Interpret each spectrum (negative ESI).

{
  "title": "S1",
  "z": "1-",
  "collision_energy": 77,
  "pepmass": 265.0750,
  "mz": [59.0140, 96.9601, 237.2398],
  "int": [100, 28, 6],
  "ion": ["C2H3O2-", "HO4S-", ""]
}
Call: Best ion formula, uncertain: C10H17O6S-. A better scan would help confirm this. (p = 0.87). It comes off at 18.9 min.

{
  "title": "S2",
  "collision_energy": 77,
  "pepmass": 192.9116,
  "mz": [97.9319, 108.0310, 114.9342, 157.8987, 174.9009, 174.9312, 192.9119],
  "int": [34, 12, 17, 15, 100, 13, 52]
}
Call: Likely inorganic or metal-containing ion. A better scan would help confirm this. (p = 0.78). It comes off at 18.9 min.

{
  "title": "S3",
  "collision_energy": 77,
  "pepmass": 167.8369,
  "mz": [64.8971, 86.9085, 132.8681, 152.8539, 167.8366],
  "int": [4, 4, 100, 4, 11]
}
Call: Likely inorganic or metal-containing ion. (p = 0.65). It comes off at 18.9 min.

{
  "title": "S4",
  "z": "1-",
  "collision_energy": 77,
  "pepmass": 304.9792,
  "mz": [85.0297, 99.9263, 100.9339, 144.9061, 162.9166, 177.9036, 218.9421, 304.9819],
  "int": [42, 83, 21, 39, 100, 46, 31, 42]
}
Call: Likely inorganic or metal-containing ion. (p = 0.80). It comes off at 18.9 min.

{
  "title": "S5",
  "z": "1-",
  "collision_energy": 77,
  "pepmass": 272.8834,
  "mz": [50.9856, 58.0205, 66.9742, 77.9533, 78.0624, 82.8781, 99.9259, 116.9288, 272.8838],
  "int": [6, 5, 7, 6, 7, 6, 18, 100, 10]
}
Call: Likely inorganic or metal-containing ion. (p = 0.65). It comes off at 18.9 min.

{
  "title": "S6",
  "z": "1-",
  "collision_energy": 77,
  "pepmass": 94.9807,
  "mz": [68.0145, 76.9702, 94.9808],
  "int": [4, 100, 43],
  "ion": ["", "CHO2S- loss of H2O", "CH3O3S- (precursor)"]
}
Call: Ion CH3O3S-, likely [M-H]- of CH4O3S; structure open. A better scan would help confirm this. (p = 0.78). It comes off at 18.9 min.
Ranked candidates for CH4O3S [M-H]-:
  Methanesulfonic acid, CS(=O)(=O)O 0.29
  C=S(=O)(O)O 0.05
  hydroxymethanesulfinic acid, O=S(O)CO 0.03
  something else 0.63

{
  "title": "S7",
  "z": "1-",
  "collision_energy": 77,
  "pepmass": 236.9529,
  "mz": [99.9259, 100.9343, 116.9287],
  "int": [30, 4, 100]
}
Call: Likely inorganic or metal-containing ion. A better scan would help confirm this. (p = 0.78). It comes off at 18.9 min.

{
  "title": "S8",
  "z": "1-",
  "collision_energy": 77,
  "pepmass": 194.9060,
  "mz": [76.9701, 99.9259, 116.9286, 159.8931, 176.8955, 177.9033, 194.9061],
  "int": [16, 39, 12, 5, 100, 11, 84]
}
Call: Likely inorganic or metal-containing ion. (p = 0.80). It comes off at 18.9 min.

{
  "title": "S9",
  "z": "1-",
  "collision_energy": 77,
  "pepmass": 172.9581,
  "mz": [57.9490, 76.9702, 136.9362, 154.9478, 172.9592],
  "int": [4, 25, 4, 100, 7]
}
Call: Tentative formulas, best first: C5H2ClN2OS-, score 0.74. Top candidate: [M-H]- of C5H3ClN2OS. Mass differences fit H2O to 154.9478. It comes off at 18.9 min.

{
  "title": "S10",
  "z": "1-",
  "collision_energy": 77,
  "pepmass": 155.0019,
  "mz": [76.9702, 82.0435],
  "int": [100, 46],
  "ion": ["CHO2S- loss of C2H6O3", ""]
}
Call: Composition C3H7O5S-; not identified further. A better scan would help confirm this. (p = 0.92). It comes off at 18.9 min.

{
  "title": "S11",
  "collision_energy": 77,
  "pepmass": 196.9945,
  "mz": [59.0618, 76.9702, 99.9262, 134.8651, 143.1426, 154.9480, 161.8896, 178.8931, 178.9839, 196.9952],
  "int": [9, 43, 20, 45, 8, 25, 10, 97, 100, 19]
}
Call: Likely inorganic or metal-containing ion. (p = 0.80) The spectrum may be mixed. It comes off at 18.9 min.

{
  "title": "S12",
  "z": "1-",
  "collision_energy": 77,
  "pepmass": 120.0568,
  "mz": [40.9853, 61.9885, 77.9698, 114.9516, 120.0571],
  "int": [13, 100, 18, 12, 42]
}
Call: Composition C6H6N3-; not identified further. A better scan would help confirm this. Some main peaks are unassigned, so the spectrum may be mixed. The spectrum may be mixed. It comes off at 18.9 min.

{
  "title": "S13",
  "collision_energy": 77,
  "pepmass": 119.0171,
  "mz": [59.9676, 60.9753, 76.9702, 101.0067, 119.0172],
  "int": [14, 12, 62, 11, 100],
  "ion": ["", "CHOS- loss of C3H6O", "CHO2S- loss of C3H6", "C4H5OS- loss of H2O", "C4H7O2S- (precursor)"]
}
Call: Best ion formula, uncertain: C4H7O2S-. Likely class: Sulfonyls. (p = 0.51). It comes off at 18.9 min.

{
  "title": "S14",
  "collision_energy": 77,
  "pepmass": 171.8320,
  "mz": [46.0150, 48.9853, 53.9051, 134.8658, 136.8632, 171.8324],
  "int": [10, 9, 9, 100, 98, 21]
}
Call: Likely inorganic or metal-containing ion. A better scan would help confirm this. (p = 0.78). It comes off at 18.9 min.

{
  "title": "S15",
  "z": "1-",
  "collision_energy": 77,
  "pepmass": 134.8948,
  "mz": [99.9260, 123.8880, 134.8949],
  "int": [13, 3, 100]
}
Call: Likely inorganic or metal-containing ion. A better scan would help confirm this. (p = 0.78) The spectrum may be mixed. It comes off at 18.9 min.

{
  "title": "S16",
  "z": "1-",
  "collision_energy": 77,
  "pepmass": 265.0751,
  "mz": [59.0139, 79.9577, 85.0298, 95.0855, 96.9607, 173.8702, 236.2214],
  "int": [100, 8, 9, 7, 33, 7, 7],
  "ion": ["C2H3O2-", "", "C4H5O2-", "", "HO4S-", "", ""]
}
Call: Composition C10H17O6S-; not identified further. A better scan would help confirm this. (p = 0.93). It comes off at 18.9 min.

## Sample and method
Species: Escherichia coli
Mass spectrometer: Thermo Orbitrap Exploris 240
Sample: dose: 4x MIC; strain: clinical isolate; time: 4 h; material: bacterial cell pellet
Project: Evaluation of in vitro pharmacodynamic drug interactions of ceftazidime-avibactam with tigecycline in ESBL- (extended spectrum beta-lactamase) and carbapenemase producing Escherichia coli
